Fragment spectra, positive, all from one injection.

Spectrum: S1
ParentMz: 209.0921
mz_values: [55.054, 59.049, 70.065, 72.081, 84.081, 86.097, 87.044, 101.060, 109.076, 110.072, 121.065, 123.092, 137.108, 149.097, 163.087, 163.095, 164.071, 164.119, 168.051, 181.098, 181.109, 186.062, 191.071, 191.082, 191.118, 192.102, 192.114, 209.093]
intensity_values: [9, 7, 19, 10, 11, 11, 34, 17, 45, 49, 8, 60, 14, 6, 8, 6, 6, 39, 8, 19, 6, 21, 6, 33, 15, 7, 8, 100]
ann: ["C4H7+ loss of C6H6N2O3", "C3H7O+ loss of C7H6N2O2", "C4H8N+ loss of C6H5NO3", "C4H10N+ loss of C6H3NO3", "C5H10N+ loss of C5H3NO3", null, "C4H7O2+ loss of C6H6N2O", "C5H9O2+ loss of C5H4N2O", "C6H9N2+ loss of C4H4O3", null, "C8H9O+ loss of C2H4N2O2", "C7H11N2+ loss of C3H2O3", "C8H13N2+ loss of C2O3", null, "C9H11N2O+ loss of CH2O2", null, "C9H10NO2+ loss of CH3NO", null, null, "C9H13N2O2+ loss of CO", null, null, null, "C10H11N2O2+ loss of H2O", null, null, null, "C10H13N2O3+ (precursor)"]
Call: Ion C10H13N2O3+, likely [M+H]+ of C10H12N2O3; structure open. Estimated probability 0.81. Energy setting: 30.

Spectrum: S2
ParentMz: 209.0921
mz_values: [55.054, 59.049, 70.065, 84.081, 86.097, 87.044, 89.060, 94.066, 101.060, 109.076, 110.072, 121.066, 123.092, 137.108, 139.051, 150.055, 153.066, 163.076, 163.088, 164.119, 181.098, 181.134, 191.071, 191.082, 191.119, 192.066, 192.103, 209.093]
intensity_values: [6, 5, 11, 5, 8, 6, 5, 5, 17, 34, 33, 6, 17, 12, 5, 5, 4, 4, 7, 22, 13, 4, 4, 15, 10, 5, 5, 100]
ann: ["C4H7+ loss of C6H6N2O3", "C3H7O+ loss of C7H6N2O2", "C4H8N+ loss of C6H5NO3", "C5H10N+ loss of C5H3NO3", null, "C4H7O2+ loss of C6H6N2O", "C4H9O2+ loss of C6H4N2O", "C6H8N+ loss of C4H5NO3", "C5H9O2+ loss of C5H4N2O", "C6H9N2+ loss of C4H4O3", null, "C8H9O+ loss of C2H4N2O2", "C7H11N2+ loss of C3H2O3", "C8H13N2+ loss of C2O3", "C6H7N2O2+ loss of C4H6O", "C8H8NO2+ loss of C2H5NO", "C7H9N2O2+ loss of C3H4O", null, "C9H11N2O+ loss of CH2O2", null, "C9H13N2O2+ loss of CO", null, null, "C10H11N2O2+ loss of H2O", null, "C10H10NO3+ loss of NH3", null, "C10H13N2O3+ (precursor)"]
Call: Ion C10H13N2O3+, likely [M+H]+ of C10H12N2O3; structure open. Estimated probability 0.78. Energy setting: 30.

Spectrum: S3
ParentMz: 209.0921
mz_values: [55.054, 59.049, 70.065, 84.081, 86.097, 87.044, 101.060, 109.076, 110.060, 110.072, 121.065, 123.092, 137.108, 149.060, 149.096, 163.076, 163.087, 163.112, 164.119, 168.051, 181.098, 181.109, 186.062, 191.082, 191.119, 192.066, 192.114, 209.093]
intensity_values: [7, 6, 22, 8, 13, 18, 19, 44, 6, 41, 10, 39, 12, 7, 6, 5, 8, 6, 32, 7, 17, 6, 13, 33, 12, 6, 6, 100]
ann: ["C4H7+ loss of C6H6N2O3", "C3H7O+ loss of C7H6N2O2", "C4H8N+ loss of C6H5NO3", "C5H10N+ loss of C5H3NO3", null, "C4H7O2+ loss of C6H6N2O", "C5H9O2+ loss of C5H4N2O", "C6H9N2+ loss of C4H4O3", "C6H8NO+ loss of C4H5NO2", null, "C8H9O+ loss of C2H4N2O2", "C7H11N2+ loss of C3H2O3", "C8H13N2+ loss of C2O3", "C9H9O2+ loss of CH4N2O", null, null, "C9H11N2O+ loss of CH2O2", null, null, null, "C9H13N2O2+ loss of CO", null, null, "C10H11N2O2+ loss of H2O", null, "C10H10NO3+ loss of NH3", null, "C10H13N2O3+ (precursor)"]
Call: Ion C10H13N2O3+, likely [M+H]+ of C10H12N2O3; structure open. Estimated probability 0.80. Energy setting: 30.

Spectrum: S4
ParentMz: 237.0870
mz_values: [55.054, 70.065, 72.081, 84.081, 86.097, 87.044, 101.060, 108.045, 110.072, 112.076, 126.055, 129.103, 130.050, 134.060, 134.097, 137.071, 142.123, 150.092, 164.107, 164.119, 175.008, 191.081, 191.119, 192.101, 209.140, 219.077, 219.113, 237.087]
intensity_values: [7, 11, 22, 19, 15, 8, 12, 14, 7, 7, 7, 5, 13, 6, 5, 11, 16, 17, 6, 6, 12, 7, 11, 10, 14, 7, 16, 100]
ann: ["C4H7+ loss of C7H6N2O4", "C4H8N+ loss of C7H5NO4", null, "C5H10N+ loss of C6H3NO4", null, "C4H7O2+ loss of C7H6N2O2", "C5H9O2+ loss of C6H4N2O2", "C6H6NO+ loss of C5H7NO3", null, "C6H10NO+ loss of C5H3NO3", "C6H8NO2+ loss of C5H5NO2", null, "C5H8NO3+ loss of C6H5NO", "C8H8NO+ loss of C3H5NO3", "C9H12N+ loss of C2HNO4", "C7H9N2O+ loss of C4H4O3", null, "C9H12NO+ loss of C2HNO3", null, null, null, null, null, null, null, "C11H11N2O3+ loss of H2O", null, "C11H13N2O4+ (precursor)"]
Call: Tentative composition C11H13N2O4+. This spectrum alone may not be enough to confirm it. Estimated probability 0.50. Energy setting: 30.

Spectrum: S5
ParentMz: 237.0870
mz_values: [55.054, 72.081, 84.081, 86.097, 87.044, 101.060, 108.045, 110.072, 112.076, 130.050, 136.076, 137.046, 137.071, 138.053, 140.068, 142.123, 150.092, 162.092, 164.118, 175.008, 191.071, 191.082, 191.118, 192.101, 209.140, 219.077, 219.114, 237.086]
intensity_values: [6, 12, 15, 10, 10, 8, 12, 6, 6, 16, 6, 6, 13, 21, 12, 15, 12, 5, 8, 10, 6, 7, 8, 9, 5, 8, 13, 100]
ann: ["C4H7+ loss of C5H7N2NaO4", "C4H10N+ loss of C5H4NNaO4", "C5H10N+ loss of C4H4NNaO4", "C5H12N+ loss of C4H2NNaO4", "C4H7O2+ loss of C5H7N2NaO2", "C5H9O2+ loss of C4H5N2NaO2", "C6H6NO+ loss of C3H8NNaO3", null, "C6H10NO+ loss of C3H4NNaO3", "C5H8NO3+ loss of C4H6NNaO", "C8H10NO+ loss of CH4NNaO3", null, "C7H9N2O+ loss of C2H5NaO3", "C5H9NNaO2+ loss of C4H5NO2", "C5H11NNaO2+ loss of C4H3NO2", null, "C9H12NO+ loss of H2NNaO3", null, null, null, null, null, null, null, null, null, null, "C9H14N2NaO4+ (precursor)"]
Call: Tentative composition C9H14N2NaO4+. Estimated probability 0.75. Energy setting: 30.

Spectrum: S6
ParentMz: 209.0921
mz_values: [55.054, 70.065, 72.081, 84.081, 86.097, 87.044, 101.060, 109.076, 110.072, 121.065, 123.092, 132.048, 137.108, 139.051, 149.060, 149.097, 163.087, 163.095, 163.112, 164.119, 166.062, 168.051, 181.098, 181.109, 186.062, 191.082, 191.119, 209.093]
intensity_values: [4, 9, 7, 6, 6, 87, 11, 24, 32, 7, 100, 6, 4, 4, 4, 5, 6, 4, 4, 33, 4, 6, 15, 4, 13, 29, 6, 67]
ann: [null, "C4H8N+ loss of C6H5NO3", "C4H10N+ loss of C6H3NO3", "C5H10N+ loss of C5H3NO3", null, "C4H7O2+ loss of C6H6N2O", "C5H9O2+ loss of C5H4N2O", "C6H9N2+ loss of C4H4O3", null, "C8H9O+ loss of C2H4N2O2", "C7H11N2+ loss of C3H2O3", null, "C8H13N2+ loss of C2O3", "C6H7N2O2+ loss of C4H6O", null, null, "C9H11N2O+ loss of CH2O2", null, null, null, null, null, "C9H13N2O2+ loss of CO", null, null, "C10H11N2O2+ loss of H2O", null, "C10H13N2O3+ (precursor)"]
Call: Ion C10H13N2O3+, likely [M+H]+ of C10H12N2O3; structure open. Estimated probability 0.82. Energy setting: 30.

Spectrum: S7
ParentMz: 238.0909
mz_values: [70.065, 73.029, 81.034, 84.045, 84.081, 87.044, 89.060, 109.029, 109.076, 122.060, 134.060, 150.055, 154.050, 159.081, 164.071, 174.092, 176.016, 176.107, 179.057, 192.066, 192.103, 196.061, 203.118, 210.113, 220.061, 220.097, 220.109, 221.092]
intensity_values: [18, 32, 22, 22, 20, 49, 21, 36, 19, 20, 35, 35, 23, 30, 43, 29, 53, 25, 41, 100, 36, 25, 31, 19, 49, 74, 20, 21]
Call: Small ions: 174.092 C11H12NO+, 134.060 C8H8NO+, 122.060 C7H8NO+, 109.029 C6H5O2+, 89.060 C4H9O2+, 87.044 C4H7O2+, 84.081 C5H10N+, 84.045 C4H6NO+, 81.034 C5H5O+, 73.029 C3H5O2+, 70.065 C4H8N+. Formula: undetermined. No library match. Energy setting: 30.

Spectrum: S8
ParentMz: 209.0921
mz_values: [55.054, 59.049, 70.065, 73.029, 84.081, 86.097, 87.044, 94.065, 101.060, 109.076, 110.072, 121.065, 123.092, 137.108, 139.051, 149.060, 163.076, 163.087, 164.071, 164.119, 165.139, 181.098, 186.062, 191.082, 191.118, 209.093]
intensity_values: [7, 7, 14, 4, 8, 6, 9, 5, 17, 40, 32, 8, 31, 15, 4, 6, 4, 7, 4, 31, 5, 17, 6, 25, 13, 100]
ann: ["C4H7+ loss of C6H6N2O3", "C3H7O+ loss of C7H6N2O2", "C4H8N+ loss of C6H5NO3", "C3H5O2+ loss of C7H8N2O", "C5H10N+ loss of C5H3NO3", null, "C4H7O2+ loss of C6H6N2O", "C6H8N+ loss of C4H5NO3", "C5H9O2+ loss of C5H4N2O", "C6H9N2+ loss of C4H4O3", null, "C8H9O+ loss of C2H4N2O2", "C7H11N2+ loss of C3H2O3", "C8H13N2+ loss of C2O3", "C6H7N2O2+ loss of C4H6O", "C9H9O2+ loss of CH4N2O", null, "C9H11N2O+ loss of CH2O2", "C9H10NO2+ loss of CH3NO", null, null, "C9H13N2O2+ loss of CO", null, "C10H11N2O2+ loss of H2O", null, "C10H13N2O3+ (precursor)"]
Call: Ion C10H13N2O3+, likely [M+H]+ of C10H12N2O3; structure open. Estimated probability 0.82. Energy setting: 30.

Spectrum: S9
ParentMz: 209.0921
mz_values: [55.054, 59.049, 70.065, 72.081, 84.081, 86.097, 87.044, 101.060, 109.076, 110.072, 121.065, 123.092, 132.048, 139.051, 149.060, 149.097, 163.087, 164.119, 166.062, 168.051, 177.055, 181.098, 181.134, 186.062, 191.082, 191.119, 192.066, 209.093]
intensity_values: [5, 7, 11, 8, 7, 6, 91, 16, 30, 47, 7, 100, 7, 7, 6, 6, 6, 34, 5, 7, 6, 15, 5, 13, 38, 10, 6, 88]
ann: ["C4H7+ loss of C6H6N2O3", "C3H7O+ loss of C7H6N2O2", "C4H8N+ loss of C6H5NO3", "C4H10N+ loss of C6H3NO3", "C5H10N+ loss of C5H3NO3", null, "C4H7O2+ loss of C6H6N2O", "C5H9O2+ loss of C5H4N2O", "C6H9N2+ loss of C4H4O3", null, "C8H9O+ loss of C2H4N2O2", "C7H11N2+ loss of C3H2O3", null, "C6H7N2O2+ loss of C4H6O", "C9H9O2+ loss of CH4N2O", null, "C9H11N2O+ loss of CH2O2", null, null, null, null, "C9H13N2O2+ loss of CO", null, null, "C10H11N2O2+ loss of H2O", null, "C10H10NO3+ loss of NH3", "C10H13N2O3+ (precursor)"]
Call: Ion C10H13N2O3+, likely [M+H]+ of C10H12N2O3; structure open. Estimated probability 0.82. Energy setting: 30.

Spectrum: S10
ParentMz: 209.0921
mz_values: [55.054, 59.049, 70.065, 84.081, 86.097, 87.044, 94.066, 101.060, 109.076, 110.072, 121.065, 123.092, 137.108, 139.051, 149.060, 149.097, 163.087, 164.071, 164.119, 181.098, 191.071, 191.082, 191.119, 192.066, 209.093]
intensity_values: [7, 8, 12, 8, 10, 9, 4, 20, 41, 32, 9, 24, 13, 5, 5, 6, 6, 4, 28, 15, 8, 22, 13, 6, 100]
ann: ["C4H7+ loss of C6H6N2O3", "C3H7O+ loss of C7H6N2O2", "C4H8N+ loss of C6H5NO3", "C5H10N+ loss of C5H3NO3", null, "C4H7O2+ loss of C6H6N2O", "C6H8N+ loss of C4H5NO3", "C5H9O2+ loss of C5H4N2O", "C6H9N2+ loss of C4H4O3", null, "C8H9O+ loss of C2H4N2O2", "C7H11N2+ loss of C3H2O3", "C8H13N2+ loss of C2O3", "C6H7N2O2+ loss of C4H6O", "C9H9O2+ loss of CH4N2O", null, "C9H11N2O+ loss of CH2O2", "C9H10NO2+ loss of CH3NO", null, "C9H13N2O2+ loss of CO", null, "C10H11N2O2+ loss of H2O", null, "C10H10NO3+ loss of NH3", "C10H13N2O3+ (precursor)"]
Call: Ion C10H13N2O3+, likely [M+H]+ of C10H12N2O3; structure open. Estimated probability 0.82. Energy setting: 30.

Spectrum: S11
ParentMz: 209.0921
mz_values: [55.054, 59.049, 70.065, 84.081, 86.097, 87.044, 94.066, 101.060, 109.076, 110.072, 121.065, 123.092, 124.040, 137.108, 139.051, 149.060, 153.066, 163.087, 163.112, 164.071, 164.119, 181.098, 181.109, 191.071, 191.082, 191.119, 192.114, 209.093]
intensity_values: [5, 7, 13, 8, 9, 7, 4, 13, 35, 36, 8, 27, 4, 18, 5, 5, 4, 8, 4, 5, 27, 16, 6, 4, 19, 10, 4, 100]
ann: ["C4H7+ loss of C6H6N2O3", "C3H7O+ loss of C7H6N2O2", "C4H8N+ loss of C6H5NO3", "C5H10N+ loss of C5H3NO3", null, "C4H7O2+ loss of C6H6N2O", "C6H8N+ loss of C4H5NO3", "C5H9O2+ loss of C5H4N2O", "C6H9N2+ loss of C4H4O3", null, "C8H9O+ loss of C2H4N2O2", "C7H11N2+ loss of C3H2O3", "C6H6NO2+ loss of C4H7NO", "C8H13N2+ loss of C2O3", "C6H7N2O2+ loss of C4H6O", "C9H9O2+ loss of CH4N2O", "C7H9N2O2+ loss of C3H4O", "C9H11N2O+ loss of CH2O2", null, "C9H10NO2+ loss of CH3NO", null, "C9H13N2O2+ loss of CO", null, null, "C10H11N2O2+ loss of H2O", null, null, "C10H13N2O3+ (precursor)"]
Call: Ion C10H13N2O3+, likely [M+H]+ of C10H12N2O3; structure open. Estimated probability 0.79. Energy setting: 30.

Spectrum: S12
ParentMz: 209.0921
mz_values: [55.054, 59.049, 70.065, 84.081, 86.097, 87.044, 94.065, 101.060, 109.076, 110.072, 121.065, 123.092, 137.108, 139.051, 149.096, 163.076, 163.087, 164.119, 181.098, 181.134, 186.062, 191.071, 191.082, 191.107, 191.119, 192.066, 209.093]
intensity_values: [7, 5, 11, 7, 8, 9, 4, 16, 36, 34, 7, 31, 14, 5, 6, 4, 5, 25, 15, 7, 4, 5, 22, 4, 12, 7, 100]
ann: ["C4H7+ loss of C6H6N2O3", "C3H7O+ loss of C7H6N2O2", "C4H8N+ loss of C6H5NO3", "C5H10N+ loss of C5H3NO3", null, "C4H7O2+ loss of C6H6N2O", "C6H8N+ loss of C4H5NO3", "C5H9O2+ loss of C5H4N2O", "C6H9N2+ loss of C4H4O3", null, "C8H9O+ loss of C2H4N2O2", "C7H11N2+ loss of C3H2O3", "C8H13N2+ loss of C2O3", "C6H7N2O2+ loss of C4H6O", null, null, "C9H11N2O+ loss of CH2O2", null, "C9H13N2O2+ loss of CO", null, null, null, "C10H11N2O2+ loss of H2O", null, null, "C10H10NO3+ loss of NH3", "C10H13N2O3+ (precursor)"]
Call: Ion C10H13N2O3+, likely [M+H]+ of C10H12N2O3; structure open. Estimated probability 0.82. Energy setting: 30.

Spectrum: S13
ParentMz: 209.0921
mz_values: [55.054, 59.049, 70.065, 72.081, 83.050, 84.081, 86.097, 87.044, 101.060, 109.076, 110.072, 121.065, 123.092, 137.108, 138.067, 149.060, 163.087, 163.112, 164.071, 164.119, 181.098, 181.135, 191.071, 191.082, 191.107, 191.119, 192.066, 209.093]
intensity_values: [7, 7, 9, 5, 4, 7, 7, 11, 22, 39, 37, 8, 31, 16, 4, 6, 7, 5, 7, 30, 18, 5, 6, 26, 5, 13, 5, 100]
ann: ["C4H7+ loss of C6H6N2O3", "C3H7O+ loss of C7H6N2O2", "C4H8N+ loss of C6H5NO3", "C4H10N+ loss of C6H3NO3", "C5H7O+ loss of C5H6N2O2", "C5H10N+ loss of C5H3NO3", null, "C4H7O2+ loss of C6H6N2O", "C5H9O2+ loss of C5H4N2O", "C6H9N2+ loss of C4H4O3", null, "C8H9O+ loss of C2H4N2O2", "C7H11N2+ loss of C3H2O3", "C8H13N2+ loss of C2O3", null, "C9H9O2+ loss of CH4N2O", "C9H11N2O+ loss of CH2O2", null, "C9H10NO2+ loss of CH3NO", null, "C9H13N2O2+ loss of CO", null, null, "C10H11N2O2+ loss of H2O", null, null, "C10H10NO3+ loss of NH3", "C10H13N2O3+ (precursor)"]
Call: Ion C10H13N2O3+, likely [M+H]+ of C10H12N2O3; structure open. Estimated probability 0.81. Energy setting: 30.

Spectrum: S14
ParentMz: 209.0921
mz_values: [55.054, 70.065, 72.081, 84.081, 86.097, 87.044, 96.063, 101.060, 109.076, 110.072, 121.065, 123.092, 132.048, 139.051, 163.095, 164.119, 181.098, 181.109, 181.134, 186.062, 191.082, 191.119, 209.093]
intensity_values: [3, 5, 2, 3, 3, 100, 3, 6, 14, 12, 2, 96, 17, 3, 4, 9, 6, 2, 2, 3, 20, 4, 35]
ann: [null, "C4H8N+ loss of C6H5NO3", null, null, null, "C4H7O2+ loss of C6H6N2O", null, "C5H9O2+ loss of C5H4N2O", "C6H9N2+ loss of C4H4O3", null, null, "C7H11N2+ loss of C3H2O3", null, null, null, null, "C9H13N2O2+ loss of CO", null, null, null, "C10H11N2O2+ loss of H2O", null, "C10H13N2O3+ (precursor)"]
Call: Ion C10H13N2O3+, likely [M+H]+ of C10H12N2O3; structure open. Estimated probability 0.73. Energy setting: 30.

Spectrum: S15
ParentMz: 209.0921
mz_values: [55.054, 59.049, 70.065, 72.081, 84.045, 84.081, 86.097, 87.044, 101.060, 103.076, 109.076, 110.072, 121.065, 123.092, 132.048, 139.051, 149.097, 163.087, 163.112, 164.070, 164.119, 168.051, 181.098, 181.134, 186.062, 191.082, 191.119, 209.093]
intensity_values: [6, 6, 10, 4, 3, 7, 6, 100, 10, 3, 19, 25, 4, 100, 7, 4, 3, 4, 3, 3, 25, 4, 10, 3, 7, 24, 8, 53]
ann: ["C4H7+ loss of C6H6N2O3", "C3H7O+ loss of C7H6N2O2", "C4H8N+ loss of C6H5NO3", "C4H10N+ loss of C6H3NO3", null, "C5H10N+ loss of C5H3NO3", null, "C4H7O2+ loss of C6H6N2O", "C5H9O2+ loss of C5H4N2O", null, "C6H9N2+ loss of C4H4O3", null, null, "C7H11N2+ loss of C3H2O3", null, null, null, "C9H11N2O+ loss of CH2O2", null, null, null, null, "C9H13N2O2+ loss of CO", null, null, "C10H11N2O2+ loss of H2O", null, "C10H13N2O3+ (precursor)"]
Call: Ion C10H13N2O3+, likely [M+H]+ of C10H12N2O3; structure open. Estimated probability 0.82. Energy setting: 30.

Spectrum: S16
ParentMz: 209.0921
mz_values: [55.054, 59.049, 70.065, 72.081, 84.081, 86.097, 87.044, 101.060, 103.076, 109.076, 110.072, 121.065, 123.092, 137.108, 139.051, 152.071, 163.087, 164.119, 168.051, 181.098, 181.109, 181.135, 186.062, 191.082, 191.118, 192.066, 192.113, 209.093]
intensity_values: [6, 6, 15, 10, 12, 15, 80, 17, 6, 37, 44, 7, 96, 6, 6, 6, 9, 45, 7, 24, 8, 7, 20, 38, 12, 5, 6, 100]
ann: ["C4H7+ loss of C6H6N2O3", "C3H7O+ loss of C7H6N2O2", "C4H8N+ loss of C6H5NO3", "C4H10N+ loss of C6H3NO3", "C5H10N+ loss of C5H3NO3", null, "C4H7O2+ loss of C6H6N2O", "C5H9O2+ loss of C5H4N2O", null, "C6H9N2+ loss of C4H4O3", null, "C8H9O+ loss of C2H4N2O2", "C7H11N2+ loss of C3H2O3", "C8H13N2+ loss of C2O3", "C6H7N2O2+ loss of C4H6O", "C8H10NO2+ loss of C2H3NO", "C9H11N2O+ loss of CH2O2", null, null, "C9H13N2O2+ loss of CO", null, null, null, "C10H11N2O2+ loss of H2O", null, "C10H10NO3+ loss of NH3", null, "C10H13N2O3+ (precursor)"]
Call: Ion C10H13N2O3+, likely [M+H]+ of C10H12N2O3; structure open. Estimated probability 0.81. Energy setting: 30.

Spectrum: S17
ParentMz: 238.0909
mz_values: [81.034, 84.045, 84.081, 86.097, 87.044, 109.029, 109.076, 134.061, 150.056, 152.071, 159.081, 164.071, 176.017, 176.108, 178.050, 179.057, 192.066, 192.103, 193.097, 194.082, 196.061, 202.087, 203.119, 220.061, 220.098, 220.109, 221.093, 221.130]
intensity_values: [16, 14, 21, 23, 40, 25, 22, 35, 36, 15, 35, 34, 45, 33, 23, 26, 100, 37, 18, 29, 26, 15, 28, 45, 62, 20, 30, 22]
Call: Small ions: 152.071 C8H10NO2+, 150.056 C8H8NO2+, 134.061 C8H8NO+, 109.029 C6H5O2+, 87.044 C4H7O2+, 86.097 C5H12N+, 84.081 C5H10N+, 84.045 C4H6NO+, 81.034 C5H5O+. Formula: undetermined. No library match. Energy setting: 30.

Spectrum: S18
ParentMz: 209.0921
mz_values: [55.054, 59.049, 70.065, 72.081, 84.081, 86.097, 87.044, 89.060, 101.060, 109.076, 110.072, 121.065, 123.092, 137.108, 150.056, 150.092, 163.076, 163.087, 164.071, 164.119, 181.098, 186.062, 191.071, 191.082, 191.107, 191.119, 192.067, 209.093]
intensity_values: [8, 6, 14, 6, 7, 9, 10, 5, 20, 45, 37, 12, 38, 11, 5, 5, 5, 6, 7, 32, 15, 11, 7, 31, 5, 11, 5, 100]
ann: ["C4H7+ loss of C6H6N2O3", "C3H7O+ loss of C7H6N2O2", "C4H8N+ loss of C6H5NO3", "C4H10N+ loss of C6H3NO3", "C5H10N+ loss of C5H3NO3", null, "C4H7O2+ loss of C6H6N2O", "C4H9O2+ loss of C6H4N2O", "C5H9O2+ loss of C5H4N2O", "C6H9N2+ loss of C4H4O3", null, "C8H9O+ loss of C2H4N2O2", "C7H11N2+ loss of C3H2O3", "C8H13N2+ loss of C2O3", "C8H8NO2+ loss of C2H5NO", "C9H12NO+ loss of CHNO2", null, "C9H11N2O+ loss of CH2O2", "C9H10NO2+ loss of CH3NO", null, "C9H13N2O2+ loss of CO", null, null, "C10H11N2O2+ loss of H2O", null, null, "C10H10NO3+ loss of NH3", "C10H13N2O3+ (precursor)"]
Call: Ion C10H13N2O3+, likely [M+H]+ of C10H12N2O3; structure open. Estimated probability 0.80. Energy setting: 30.

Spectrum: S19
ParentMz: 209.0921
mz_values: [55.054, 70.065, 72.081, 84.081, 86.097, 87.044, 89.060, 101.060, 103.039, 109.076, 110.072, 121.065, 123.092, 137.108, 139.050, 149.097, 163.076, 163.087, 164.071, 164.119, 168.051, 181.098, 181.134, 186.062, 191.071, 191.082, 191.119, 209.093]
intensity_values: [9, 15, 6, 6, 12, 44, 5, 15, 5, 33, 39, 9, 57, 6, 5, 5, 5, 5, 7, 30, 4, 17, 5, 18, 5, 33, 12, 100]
ann: ["C4H7+ loss of C6H6N2O3", "C4H8N+ loss of C6H5NO3", "C4H10N+ loss of C6H3NO3", "C5H10N+ loss of C5H3NO3", null, "C4H7O2+ loss of C6H6N2O", "C4H9O2+ loss of C6H4N2O", "C5H9O2+ loss of C5H4N2O", "C4H7O3+ loss of C6H6N2", "C6H9N2+ loss of C4H4O3", null, "C8H9O+ loss of C2H4N2O2", "C7H11N2+ loss of C3H2O3", "C8H13N2+ loss of C2O3", "C6H7N2O2+ loss of C4H6O", null, null, "C9H11N2O+ loss of CH2O2", "C9H10NO2+ loss of CH3NO", null, null, "C9H13N2O2+ loss of CO", null, null, null, "C10H11N2O2+ loss of H2O", null, "C10H13N2O3+ (precursor)"]
Call: Ion C10H13N2O3+, likely [M+H]+ of C10H12N2O3; structure open. Estimated probability 0.81. Energy setting: 30.

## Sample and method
MS platform: Thermo Orbitrap Exploris 480
Clinical group: healthy control
Material: feces
Extract: 50% methanol, C18 solid phase extraction
Run details: sample source: Fecal sample; chromatography: Reversed phase; CORTECS UPLC T3 (50 x 2.1mm, 1.6um); condition: Control
Dataset: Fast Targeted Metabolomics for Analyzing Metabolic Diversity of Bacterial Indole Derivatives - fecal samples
